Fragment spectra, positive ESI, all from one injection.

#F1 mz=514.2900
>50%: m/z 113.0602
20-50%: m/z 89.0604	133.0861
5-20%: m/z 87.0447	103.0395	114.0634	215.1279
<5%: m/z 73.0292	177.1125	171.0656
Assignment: Small ions: 113.0602 C6H9O2+, 103.0395 C4H7O3+, 89.0604 C4H9O2+, 87.0447 C4H7O2+. Commonly read as 89.0604 (polyethylene glycol unit), though other structures fit. tR 640 s.

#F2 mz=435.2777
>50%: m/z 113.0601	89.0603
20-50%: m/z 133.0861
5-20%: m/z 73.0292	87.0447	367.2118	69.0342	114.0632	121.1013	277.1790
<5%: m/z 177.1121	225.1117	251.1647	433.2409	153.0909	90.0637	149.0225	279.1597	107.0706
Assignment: Small ions: 121.1013 C9H13+, 113.0601 C6H9O2+, 89.0603 C4H9O2+, 87.0447 C4H7O2+, 73.0292 C3H5O2+, 69.0342 C4H5O+. Commonly read as 89.0603 (polyethylene glycol unit), though other structures fit. tR 640 s.

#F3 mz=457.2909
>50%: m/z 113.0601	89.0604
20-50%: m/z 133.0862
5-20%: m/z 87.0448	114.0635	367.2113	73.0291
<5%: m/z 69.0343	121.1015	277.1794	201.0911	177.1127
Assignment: Small ions: 113.0601 C6H9O2+, 89.0604 C4H9O2+, 87.0448 C4H7O2+, 73.0291 C3H5O2+. Commonly read as 89.0604 (polyethylene glycol unit), though other structures fit. Tentative formulas, best first: C23H41N2O7+ (score 0.36, explains 89%). tR 640 s.

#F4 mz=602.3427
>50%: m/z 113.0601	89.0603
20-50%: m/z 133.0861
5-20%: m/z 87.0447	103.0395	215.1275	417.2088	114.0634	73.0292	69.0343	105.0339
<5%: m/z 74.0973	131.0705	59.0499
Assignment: Small ions: 113.0601 C6H9O2+, 103.0395 C4H7O3+, 89.0603 C4H9O2+, 87.0447 C4H7O2+, 73.0292 C3H5O2+, 69.0343 C4H5O+. Commonly read as 89.0603 (polyethylene glycol unit), though other structures fit. tR 642 s.

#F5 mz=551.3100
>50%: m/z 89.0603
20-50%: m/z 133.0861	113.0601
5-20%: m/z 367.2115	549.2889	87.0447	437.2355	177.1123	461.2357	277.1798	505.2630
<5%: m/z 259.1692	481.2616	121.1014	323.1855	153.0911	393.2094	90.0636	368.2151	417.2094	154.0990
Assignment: Small ions: 113.0601 C6H9O2+, 89.0603 C4H9O2+, 87.0447 C4H7O2+. Commonly read as 89.0603 (polyethylene glycol unit), though other structures fit. tR 643 s.

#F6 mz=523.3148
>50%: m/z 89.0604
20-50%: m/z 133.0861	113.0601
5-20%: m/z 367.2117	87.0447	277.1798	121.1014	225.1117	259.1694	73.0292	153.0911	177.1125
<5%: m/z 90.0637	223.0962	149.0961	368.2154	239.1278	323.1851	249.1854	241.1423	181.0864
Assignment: Small ions: 121.1014 C9H13+, 113.0601 C6H9O2+, 89.0604 C4H9O2+, 87.0447 C4H7O2+, 73.0292 C3H5O2+. Commonly read as 89.0604 (polyethylene glycol unit), though other structures fit. tR 644 s.

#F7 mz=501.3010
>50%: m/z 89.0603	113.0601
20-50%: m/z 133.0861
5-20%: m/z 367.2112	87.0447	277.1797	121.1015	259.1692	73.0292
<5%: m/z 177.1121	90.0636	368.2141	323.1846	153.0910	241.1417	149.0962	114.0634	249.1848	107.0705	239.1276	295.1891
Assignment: Small ions: 121.1015 C9H13+, 113.0601 C6H9O2+, 89.0603 C4H9O2+, 87.0447 C4H7O2+, 73.0292 C3H5O2+. Commonly read as 89.0603 (polyethylene glycol unit), though other structures fit. tR 644 s.

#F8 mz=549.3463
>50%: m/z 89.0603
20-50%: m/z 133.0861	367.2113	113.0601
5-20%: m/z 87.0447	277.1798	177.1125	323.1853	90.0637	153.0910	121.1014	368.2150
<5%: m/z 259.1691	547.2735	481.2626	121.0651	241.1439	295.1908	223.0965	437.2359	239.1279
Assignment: Small ions: 121.1014 C9H13+, 113.0601 C6H9O2+, 89.0603 C4H9O2+, 87.0447 C4H7O2+. Commonly read as 89.0603 (polyethylene glycol unit), though other structures fit. tR 644 s.

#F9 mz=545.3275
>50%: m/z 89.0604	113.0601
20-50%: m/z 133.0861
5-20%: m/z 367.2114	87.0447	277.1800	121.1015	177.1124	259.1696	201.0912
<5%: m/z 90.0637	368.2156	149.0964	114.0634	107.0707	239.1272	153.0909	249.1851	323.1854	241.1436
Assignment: Small ions: 121.1015 C9H13+, 113.0601 C6H9O2+, 89.0604 C4H9O2+, 87.0447 C4H7O2+. Commonly read as 89.0604 (polyethylene glycol unit), though other structures fit. tR 644 s.

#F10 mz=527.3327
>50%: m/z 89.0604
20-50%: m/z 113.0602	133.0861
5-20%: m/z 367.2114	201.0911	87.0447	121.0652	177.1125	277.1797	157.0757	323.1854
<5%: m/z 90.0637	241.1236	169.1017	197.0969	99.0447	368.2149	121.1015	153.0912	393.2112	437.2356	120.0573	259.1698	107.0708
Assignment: Small ions: 121.0652 C8H9O+, 113.0602 C6H9O2+, 89.0604 C4H9O2+, 87.0447 C4H7O2+. Commonly read as 89.0604 (polyethylene glycol unit), though other structures fit. Tentative formulas, best first: C27H47N2O8+ (score 0.36, explains 90%). tR 645 s.

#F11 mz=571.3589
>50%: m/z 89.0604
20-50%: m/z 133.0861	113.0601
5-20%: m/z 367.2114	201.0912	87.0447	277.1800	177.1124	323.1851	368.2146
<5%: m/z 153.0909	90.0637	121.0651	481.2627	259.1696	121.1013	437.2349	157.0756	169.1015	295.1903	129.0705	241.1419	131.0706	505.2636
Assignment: Small ions: 113.0601 C6H9O2+, 89.0604 C4H9O2+, 87.0447 C4H7O2+. Commonly read as 89.0604 (polyethylene glycol unit), though other structures fit. Tentative formulas, best first: C29H51N2O9+ (score 0.38, explains 84%). tR 645 s.

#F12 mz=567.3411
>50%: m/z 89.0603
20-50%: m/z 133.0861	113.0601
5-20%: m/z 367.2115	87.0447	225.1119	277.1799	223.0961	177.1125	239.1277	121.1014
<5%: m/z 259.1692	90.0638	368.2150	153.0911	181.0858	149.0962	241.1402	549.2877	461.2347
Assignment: Small ions: 121.1014 C9H13+, 113.0601 C6H9O2+, 89.0603 C4H9O2+, 87.0447 C4H7O2+. Commonly read as 89.0603 (polyethylene glycol unit), though other structures fit. Tentative formulas, best first: C26H52N2O9P+ (score 0.09, explains 91%). tR 646 s.

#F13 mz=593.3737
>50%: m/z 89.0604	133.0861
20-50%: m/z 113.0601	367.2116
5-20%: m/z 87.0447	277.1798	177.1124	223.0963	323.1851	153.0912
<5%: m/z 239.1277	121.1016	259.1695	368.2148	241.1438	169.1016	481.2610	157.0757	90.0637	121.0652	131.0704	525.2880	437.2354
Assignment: Small ions: 113.0601 C6H9O2+, 89.0604 C4H9O2+, 87.0447 C4H7O2+. Commonly read as 89.0604 (polyethylene glycol unit), though other structures fit. tR 646 s.

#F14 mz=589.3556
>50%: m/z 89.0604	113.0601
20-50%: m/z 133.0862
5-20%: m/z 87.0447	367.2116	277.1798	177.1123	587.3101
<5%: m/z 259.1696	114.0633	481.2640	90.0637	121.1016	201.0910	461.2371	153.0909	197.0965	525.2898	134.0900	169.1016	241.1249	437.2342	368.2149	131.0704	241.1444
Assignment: Small ions: 113.0601 C6H9O2+, 89.0604 C4H9O2+, 87.0447 C4H7O2+. Commonly read as 89.0604 (polyethylene glycol unit), though other structures fit. tR 646 s.

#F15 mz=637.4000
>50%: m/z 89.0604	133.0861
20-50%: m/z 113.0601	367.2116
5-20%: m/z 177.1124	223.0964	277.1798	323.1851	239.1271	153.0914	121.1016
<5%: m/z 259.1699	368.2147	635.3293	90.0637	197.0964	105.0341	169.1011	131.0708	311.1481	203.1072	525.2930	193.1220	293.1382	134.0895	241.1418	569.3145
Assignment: Small ions: 121.1016 C9H13+, 113.0601 C6H9O2+, 89.0604 C4H9O2+. Commonly read as 89.0604 (polyethylene glycol unit), though other structures fit. tR 647 s.

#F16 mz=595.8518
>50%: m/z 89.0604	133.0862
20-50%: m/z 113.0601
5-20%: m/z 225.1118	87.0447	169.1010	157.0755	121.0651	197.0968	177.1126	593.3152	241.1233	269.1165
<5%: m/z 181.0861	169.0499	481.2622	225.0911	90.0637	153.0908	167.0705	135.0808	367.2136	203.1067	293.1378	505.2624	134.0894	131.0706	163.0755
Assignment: Small ions: 169.1010 C13H13+, 113.0601 C6H9O2+, 89.0604 C4H9O2+, 87.0447 C4H7O2+. Commonly read as 89.0604 (polyethylene glycol unit), though other structures fit. tR 648 s.

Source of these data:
Organism: Theonella swinhoei
Mass spectrometer: Q Exactive
Sample metadata: strain: yellow chemotype
Data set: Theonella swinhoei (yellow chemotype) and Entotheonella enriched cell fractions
